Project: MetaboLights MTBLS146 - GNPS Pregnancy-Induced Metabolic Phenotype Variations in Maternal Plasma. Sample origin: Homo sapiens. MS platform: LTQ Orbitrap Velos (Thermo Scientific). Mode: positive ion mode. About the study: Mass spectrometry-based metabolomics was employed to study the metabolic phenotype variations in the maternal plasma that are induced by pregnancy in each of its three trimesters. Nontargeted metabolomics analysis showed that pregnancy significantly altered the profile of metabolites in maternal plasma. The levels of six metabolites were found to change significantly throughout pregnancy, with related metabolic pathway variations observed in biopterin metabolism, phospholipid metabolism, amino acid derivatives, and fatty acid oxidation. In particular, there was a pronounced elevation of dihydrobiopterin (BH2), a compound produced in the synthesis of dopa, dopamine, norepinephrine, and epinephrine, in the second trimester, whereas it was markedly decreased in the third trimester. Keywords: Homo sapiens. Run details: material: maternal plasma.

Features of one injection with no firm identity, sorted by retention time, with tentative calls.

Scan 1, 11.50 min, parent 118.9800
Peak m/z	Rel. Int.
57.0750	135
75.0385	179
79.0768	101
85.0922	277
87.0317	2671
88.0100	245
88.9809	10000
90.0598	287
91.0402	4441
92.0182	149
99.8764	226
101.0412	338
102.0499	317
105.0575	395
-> Reads as inorganic or metal-containing ion. A better scan would help confirm this.

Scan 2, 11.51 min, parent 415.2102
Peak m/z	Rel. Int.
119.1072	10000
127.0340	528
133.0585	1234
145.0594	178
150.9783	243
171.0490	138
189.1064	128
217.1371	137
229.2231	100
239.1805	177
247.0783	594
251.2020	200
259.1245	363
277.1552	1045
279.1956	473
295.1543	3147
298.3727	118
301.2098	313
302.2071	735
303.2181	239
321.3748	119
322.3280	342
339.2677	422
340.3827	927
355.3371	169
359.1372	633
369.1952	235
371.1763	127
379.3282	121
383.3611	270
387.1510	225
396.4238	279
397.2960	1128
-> Best ion formula, uncertain: C24H31O6+. A better scan would help confirm this.
Peak assignments: 119.1072: C6H15O2+; 279.1956: C17H27O3+; 295.1543: C16H23O5+

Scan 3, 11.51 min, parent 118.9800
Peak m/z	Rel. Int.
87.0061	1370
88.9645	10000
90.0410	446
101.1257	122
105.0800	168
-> Reads as inorganic or metal-containing ion. A better scan would help confirm this.

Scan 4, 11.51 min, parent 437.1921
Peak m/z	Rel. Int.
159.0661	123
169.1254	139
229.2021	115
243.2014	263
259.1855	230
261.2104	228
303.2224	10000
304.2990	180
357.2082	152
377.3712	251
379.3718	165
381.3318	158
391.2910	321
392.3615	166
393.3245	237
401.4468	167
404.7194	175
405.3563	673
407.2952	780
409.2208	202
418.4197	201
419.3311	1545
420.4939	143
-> Best ion formula, uncertain: C24H30NaO6+. Another ion of the same compound would help confirm this. Some main peaks are unassigned, so the spectrum may be mixed.

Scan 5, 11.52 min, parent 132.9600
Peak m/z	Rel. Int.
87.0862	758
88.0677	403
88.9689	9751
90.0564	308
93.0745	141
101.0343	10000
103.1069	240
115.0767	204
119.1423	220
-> Reads as inorganic or metal-containing ion. A better scan would help confirm this.

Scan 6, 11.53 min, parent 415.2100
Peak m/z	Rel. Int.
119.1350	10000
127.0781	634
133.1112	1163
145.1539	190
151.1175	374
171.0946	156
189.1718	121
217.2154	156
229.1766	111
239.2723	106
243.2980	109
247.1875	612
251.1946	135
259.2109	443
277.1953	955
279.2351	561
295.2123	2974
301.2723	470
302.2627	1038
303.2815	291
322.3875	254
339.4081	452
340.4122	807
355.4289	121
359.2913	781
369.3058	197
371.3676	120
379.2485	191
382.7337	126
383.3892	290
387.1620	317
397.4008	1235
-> Best ion formula, uncertain: C24H31O6+. A better scan would help confirm this. Some main peaks are unassigned, so the spectrum may be mixed.

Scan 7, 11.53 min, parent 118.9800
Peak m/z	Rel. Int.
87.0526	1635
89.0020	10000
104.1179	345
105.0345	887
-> Reads as inorganic or metal-containing ion. A better scan would help confirm this.

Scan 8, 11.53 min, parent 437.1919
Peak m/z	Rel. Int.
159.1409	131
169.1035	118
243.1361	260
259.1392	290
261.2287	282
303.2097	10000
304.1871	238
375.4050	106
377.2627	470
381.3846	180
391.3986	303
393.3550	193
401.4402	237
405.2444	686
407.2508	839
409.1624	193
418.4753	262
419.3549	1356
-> Best ion formula, uncertain: C24H30NaO6+. Another ion of the same compound would help confirm this.

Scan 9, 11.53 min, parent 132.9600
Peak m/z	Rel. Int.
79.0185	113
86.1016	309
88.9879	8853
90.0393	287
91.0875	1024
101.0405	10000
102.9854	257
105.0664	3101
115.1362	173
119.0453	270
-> Reads as inorganic or metal-containing ion. A better scan would help confirm this.

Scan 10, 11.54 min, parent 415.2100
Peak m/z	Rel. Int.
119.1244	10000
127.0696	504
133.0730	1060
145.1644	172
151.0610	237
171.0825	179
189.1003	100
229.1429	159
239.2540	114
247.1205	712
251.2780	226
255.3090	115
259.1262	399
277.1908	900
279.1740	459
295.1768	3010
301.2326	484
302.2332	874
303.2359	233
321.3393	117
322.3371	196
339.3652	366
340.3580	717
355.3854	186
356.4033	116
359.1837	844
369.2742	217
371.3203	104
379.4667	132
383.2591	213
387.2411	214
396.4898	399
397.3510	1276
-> Best ion formula, uncertain: C24H31O6+. A better scan would help confirm this. Some main peaks are unassigned, so the spectrum may be mixed.

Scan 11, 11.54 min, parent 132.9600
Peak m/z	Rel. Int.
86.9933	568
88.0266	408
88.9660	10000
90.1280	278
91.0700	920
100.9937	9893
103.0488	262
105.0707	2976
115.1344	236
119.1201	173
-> Reads as inorganic or metal-containing ion. A better scan would help confirm this.

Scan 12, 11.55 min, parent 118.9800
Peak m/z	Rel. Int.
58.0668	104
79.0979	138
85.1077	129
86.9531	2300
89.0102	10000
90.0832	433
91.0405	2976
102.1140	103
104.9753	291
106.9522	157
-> Reads as inorganic or metal-containing ion. A better scan would help confirm this.

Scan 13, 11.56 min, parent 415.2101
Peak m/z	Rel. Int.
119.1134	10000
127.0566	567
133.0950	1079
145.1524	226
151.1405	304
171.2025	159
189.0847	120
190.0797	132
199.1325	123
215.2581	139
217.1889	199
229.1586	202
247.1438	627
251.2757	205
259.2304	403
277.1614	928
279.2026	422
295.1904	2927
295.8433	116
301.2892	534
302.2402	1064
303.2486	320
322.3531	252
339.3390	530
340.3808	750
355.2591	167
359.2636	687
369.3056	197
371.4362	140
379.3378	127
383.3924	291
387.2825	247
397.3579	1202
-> Best ion formula, uncertain: C24H31O6+. A better scan would help confirm this. Some main peaks are unassigned, so the spectrum may be mixed.

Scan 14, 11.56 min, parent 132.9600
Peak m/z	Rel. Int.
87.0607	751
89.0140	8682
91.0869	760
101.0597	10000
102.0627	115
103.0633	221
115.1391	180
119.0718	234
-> Reads as inorganic or metal-containing ion. A better scan would help confirm this.

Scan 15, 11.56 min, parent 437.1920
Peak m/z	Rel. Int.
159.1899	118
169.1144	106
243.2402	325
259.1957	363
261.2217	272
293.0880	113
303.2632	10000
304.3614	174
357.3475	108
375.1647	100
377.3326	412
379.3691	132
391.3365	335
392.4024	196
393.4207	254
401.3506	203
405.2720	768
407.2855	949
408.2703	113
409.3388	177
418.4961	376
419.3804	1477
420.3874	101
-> Best ion formula, uncertain: C24H30NaO6+. Another ion of the same compound would help confirm this. Some main peaks are unassigned, so the spectrum may be mixed.

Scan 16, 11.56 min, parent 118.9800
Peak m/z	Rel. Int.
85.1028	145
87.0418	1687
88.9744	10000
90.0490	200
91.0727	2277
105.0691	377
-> Reads as inorganic or metal-containing ion. A better scan would help confirm this.
